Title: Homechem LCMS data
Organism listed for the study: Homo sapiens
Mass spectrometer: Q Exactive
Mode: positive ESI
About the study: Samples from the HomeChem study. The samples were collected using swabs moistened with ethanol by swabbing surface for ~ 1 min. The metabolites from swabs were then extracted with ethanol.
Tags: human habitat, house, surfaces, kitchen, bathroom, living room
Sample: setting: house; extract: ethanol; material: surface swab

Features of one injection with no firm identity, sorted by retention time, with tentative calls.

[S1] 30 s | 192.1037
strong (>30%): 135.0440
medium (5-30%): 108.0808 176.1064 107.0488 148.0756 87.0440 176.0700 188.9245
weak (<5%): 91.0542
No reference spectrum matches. No formula scored well. Small ions: 108.0808 C7H10N+, 87.0440 C4H7O2+.

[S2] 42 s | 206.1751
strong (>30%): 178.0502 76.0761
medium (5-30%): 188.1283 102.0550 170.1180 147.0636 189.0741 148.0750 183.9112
Ion formula probably C10H24NO3+. A better scan would help confirm this.

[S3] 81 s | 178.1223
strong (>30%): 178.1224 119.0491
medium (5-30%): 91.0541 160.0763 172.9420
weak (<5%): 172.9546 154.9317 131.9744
The ion is C11H16NO+. A better scan would help confirm this.
Annotated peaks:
178.1224 C11H16NO+ (precursor)
119.0491 C8H7O+ (loss of C3H9N)
91.0541 C7H7+ (loss of C4H9NO)
Chance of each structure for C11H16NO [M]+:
[(E)-2-(4-hydroxyphenyl)ethenyl]-trimethylazanium, C[N+](C)(C)C=Cc1ccc(O)cc1: 0.10
trimethyl(phenacyl)azanium, C[N+](C)(C)CC(=O)c1ccccc1: 0.08
trimethyl-(4-methylbenzoyl)azanium, Cc1ccc(C(=O)[N+](C)(C)C)cc1: 0.05
(2-formylphenyl)methyl-trimethylazanium, C[N+](C)(C)Cc1ccccc1C=O: 0.04
other: 0.73

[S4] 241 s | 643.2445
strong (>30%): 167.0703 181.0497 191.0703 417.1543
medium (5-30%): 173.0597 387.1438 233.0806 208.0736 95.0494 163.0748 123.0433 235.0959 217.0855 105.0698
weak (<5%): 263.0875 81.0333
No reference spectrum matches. No formula scored well. Small ions: 105.0698 C8H9+, 95.0494 C6H7O+.

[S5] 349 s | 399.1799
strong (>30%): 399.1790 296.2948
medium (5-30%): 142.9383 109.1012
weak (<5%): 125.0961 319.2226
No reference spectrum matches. No formula scored well. Small ions: 125.0961 C8H13O+, 109.1012 C8H13+.

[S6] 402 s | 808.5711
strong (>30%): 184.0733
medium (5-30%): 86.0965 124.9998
[M+H]+ of C42H82NO11P; a weak lead is CCCCCCCCCCCCCCCC(=O)OCC(COP(=O)([O-])OCC[N+](C)(C)C)OC(=O)CCCCCCCC1OOC(CCCCCCCC)O1 or something close to it. Likely class: Glycerophospholipids.
Annotated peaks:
184.0733 C5H15NO4P+
124.9998 C2H6O4P+
86.0965 C5H12N+

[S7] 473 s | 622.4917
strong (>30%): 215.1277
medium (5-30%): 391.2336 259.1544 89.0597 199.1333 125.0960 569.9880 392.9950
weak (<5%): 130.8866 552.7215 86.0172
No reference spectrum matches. No formula scored well. Small ions: 125.0960 C8H13O+, 89.0597 C4H9O2+.
